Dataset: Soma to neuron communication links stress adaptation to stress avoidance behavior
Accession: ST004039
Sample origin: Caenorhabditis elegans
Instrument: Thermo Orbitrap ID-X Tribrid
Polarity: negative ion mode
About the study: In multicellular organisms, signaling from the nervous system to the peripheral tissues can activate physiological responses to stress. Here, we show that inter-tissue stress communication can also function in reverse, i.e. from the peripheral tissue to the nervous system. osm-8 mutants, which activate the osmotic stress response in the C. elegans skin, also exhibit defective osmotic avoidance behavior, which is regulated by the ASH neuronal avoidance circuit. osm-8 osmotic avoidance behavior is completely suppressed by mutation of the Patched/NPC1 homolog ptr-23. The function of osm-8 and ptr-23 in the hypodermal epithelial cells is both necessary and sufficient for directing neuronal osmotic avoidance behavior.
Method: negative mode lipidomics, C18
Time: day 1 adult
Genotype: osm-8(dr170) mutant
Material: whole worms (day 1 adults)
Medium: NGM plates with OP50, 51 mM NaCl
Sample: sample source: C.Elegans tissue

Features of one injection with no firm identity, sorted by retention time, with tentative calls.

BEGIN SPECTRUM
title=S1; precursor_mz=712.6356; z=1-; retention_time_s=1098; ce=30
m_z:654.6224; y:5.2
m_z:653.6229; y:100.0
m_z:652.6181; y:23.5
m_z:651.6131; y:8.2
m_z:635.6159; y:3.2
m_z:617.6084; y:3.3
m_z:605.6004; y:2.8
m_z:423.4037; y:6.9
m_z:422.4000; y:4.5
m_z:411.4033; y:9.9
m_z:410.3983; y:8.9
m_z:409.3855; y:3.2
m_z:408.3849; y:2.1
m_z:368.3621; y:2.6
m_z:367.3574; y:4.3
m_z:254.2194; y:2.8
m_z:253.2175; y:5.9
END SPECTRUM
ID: Formula candidates: C45H82N3O3- (51% of fragment height). If right, neutral C45H83N3O3, [M-H]-. Under C45H82N3O3-: fragments: 422.4000 C27H52NO2-, 367.3574 C24H47O2-, 253.2175 C16H29O2-.

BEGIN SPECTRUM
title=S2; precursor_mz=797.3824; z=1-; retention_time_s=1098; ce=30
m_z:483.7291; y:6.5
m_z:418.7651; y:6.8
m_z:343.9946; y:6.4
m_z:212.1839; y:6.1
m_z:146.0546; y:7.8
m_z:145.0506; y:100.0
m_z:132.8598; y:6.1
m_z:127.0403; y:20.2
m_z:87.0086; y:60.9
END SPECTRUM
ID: Unassigned. The spectrum may be mixed.

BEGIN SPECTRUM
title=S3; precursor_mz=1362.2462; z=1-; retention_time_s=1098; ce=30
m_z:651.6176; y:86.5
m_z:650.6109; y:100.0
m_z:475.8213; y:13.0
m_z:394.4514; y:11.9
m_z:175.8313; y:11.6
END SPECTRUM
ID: Tentative composition C84H165N2O10-. Another ion of the same compound would help confirm this. Some main peaks are unassigned, so the spectrum may be mixed.

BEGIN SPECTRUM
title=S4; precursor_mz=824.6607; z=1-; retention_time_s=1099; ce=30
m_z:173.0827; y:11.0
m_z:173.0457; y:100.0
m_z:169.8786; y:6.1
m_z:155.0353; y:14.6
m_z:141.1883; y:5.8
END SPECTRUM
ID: No annotation.

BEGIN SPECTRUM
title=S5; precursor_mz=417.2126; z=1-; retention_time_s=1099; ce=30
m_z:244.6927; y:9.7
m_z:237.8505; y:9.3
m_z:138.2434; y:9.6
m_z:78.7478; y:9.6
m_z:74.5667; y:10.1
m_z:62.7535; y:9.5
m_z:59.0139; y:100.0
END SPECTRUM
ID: The ion is C20H33O9-. This scan alone may not settle the call.
Assigned peaks: 59.0139: C2H3O2-

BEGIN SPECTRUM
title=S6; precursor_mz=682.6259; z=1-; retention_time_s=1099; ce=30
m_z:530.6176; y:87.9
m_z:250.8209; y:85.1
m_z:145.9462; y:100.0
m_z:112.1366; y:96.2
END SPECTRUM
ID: Tentative composition C42H82NO5-. The selected precursor is its M+2 isotope peak.

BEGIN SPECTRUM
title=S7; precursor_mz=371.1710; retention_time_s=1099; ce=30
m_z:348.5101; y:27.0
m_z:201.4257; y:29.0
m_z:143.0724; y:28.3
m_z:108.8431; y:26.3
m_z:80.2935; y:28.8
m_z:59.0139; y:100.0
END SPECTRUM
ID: Tentative composition C18H27O8-. The spectrum may be mixed.
Assigned peaks: 143.0724: C7H11O3- | 59.0139: C2H3O2-

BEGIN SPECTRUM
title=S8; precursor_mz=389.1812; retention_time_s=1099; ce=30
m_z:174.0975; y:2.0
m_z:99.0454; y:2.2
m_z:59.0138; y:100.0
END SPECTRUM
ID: The ion is C18H29O9-. The spectrum may be mixed.
Assigned peaks: 59.0138: C2H3O2-

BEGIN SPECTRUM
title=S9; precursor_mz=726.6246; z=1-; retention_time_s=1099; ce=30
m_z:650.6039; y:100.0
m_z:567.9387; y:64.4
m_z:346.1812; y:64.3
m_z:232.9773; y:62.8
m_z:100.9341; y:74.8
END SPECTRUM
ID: Tentative composition C43H84NO7-. This scan alone may not settle the call. Some main peaks are unassigned, so the spectrum may be mixed.

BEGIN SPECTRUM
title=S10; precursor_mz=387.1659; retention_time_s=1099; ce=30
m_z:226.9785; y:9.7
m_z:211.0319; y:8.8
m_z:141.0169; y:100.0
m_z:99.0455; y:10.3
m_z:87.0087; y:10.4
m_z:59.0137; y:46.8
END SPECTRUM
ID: The ion is C18H27O9-. This scan alone may not settle the call. Some main peaks are unassigned, so the spectrum may be mixed. The spectrum may be mixed.

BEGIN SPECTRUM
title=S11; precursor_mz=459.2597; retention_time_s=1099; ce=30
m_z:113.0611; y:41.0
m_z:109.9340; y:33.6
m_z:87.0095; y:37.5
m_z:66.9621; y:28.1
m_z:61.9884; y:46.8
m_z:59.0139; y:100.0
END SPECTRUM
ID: Tentative composition C23H39O9-. The spectrum may be mixed.
Assigned peaks: 113.0611: C6H9O2- | 87.0095: C3H3O3- | 59.0139: C2H3O2-

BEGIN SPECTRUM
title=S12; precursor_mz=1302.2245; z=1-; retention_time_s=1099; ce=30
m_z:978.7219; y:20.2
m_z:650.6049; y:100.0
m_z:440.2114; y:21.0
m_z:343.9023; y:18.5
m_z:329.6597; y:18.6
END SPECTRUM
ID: Tentative composition C82H161N2O8-. Another ion of the same compound would help confirm this. Some main peaks are unassigned, so the spectrum may be mixed.

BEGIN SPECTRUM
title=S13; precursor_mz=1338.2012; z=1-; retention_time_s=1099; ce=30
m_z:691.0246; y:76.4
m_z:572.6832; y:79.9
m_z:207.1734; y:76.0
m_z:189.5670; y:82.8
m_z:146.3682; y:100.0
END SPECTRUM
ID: Tentative composition C82H162ClN2O8-. Another ion of the same compound would help confirm this. Some main peaks are unassigned, so the spectrum may be mixed.

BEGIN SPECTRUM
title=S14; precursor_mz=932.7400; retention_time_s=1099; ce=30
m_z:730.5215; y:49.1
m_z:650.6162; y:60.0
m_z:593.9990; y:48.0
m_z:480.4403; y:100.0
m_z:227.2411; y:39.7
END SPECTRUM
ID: Tentative composition C52H102NO12-.

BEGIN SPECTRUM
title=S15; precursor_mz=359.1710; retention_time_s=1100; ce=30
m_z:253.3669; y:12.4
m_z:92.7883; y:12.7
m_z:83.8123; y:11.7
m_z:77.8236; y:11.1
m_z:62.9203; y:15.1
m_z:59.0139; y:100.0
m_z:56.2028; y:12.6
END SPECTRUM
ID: The ion is C17H27O8-. This scan alone may not settle the call.
Assigned peaks: 59.0139: C2H3O2-

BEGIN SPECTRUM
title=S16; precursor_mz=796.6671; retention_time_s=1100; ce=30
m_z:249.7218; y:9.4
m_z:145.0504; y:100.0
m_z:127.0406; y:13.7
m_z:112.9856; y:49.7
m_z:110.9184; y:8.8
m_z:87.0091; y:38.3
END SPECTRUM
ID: Tentative composition C47H90NO8-. Another ion of the same compound would help confirm this. The spectrum may be mixed.
Assigned peaks: 145.0504: C6H9O4- | 127.0406: C6H7O3- | 87.0091: C3H3O3-

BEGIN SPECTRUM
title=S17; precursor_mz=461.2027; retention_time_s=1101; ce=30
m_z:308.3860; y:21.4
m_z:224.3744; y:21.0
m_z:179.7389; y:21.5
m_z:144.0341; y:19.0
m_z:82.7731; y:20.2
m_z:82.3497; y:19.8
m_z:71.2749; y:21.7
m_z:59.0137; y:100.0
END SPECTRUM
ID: The ion is C21H33O11-. Another ion of the same compound would help confirm this. Some main peaks are unassigned, so the spectrum may be mixed. The spectrum may be mixed.

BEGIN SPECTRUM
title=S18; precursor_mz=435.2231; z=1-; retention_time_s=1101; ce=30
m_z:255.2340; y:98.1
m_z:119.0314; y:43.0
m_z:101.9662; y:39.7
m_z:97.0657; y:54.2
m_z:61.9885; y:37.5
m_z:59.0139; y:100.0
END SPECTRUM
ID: The ion is C20H35O10-. Another ion of the same compound would help confirm this. The spectrum may be mixed.

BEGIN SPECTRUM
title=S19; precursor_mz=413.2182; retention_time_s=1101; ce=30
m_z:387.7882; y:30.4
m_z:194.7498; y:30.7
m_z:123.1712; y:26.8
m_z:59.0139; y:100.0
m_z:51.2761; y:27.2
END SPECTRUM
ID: Tentative composition C21H33O8-. Another ion of the same compound would help confirm this. Some main peaks are unassigned, so the spectrum may be mixed. The spectrum may be mixed.

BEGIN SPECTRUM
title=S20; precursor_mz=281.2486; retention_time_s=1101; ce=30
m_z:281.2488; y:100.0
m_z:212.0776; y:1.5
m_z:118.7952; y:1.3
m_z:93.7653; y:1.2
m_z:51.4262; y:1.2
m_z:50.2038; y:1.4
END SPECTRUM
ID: Tentative composition C18H33O2-. This scan alone may not settle the call.

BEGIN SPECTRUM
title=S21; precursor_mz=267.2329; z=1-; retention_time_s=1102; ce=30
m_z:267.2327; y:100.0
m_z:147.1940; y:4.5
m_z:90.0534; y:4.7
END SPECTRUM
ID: The ion is C17H31O2-. Possibly formed in the source.

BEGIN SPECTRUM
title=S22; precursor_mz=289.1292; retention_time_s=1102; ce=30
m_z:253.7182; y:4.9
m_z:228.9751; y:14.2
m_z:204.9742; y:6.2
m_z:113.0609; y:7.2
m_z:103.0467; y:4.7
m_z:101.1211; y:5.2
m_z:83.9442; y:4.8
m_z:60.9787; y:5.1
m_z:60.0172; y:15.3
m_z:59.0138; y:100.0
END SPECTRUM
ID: Tentative composition C13H21O7-. This scan alone may not settle the call. The spectrum may be mixed.
Assigned peaks: 113.0609: C6H9O2- | 59.0138: C2H3O2-

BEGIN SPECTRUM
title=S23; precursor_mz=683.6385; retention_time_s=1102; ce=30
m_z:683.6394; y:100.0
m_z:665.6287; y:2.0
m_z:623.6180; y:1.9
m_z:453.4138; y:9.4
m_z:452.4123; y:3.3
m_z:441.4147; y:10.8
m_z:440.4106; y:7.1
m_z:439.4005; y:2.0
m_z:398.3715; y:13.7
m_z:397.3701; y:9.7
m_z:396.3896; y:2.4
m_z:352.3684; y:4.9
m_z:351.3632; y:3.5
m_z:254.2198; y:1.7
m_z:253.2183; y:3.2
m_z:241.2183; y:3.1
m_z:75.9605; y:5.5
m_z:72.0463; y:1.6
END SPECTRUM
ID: The ion is C42H84NO5-. The selected precursor is its M+1 isotope peak.

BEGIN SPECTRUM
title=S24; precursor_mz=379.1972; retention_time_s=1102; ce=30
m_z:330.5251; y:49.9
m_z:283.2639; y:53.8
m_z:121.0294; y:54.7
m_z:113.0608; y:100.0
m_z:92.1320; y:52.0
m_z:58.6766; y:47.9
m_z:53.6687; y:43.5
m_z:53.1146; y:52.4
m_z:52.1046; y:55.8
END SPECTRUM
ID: Tentative composition C17H31O9-. Another ion of the same compound would help confirm this. Some main peaks are unassigned, so the spectrum may be mixed.

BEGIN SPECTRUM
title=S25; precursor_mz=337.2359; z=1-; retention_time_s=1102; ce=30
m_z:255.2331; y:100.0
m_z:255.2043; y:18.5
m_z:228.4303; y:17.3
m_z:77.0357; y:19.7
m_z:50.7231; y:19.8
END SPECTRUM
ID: Tentative composition C18H34NaO4-. Another ion of the same compound would help confirm this.
Assigned peaks: 255.2331: C16H31O2- loss of C2H3NaO2
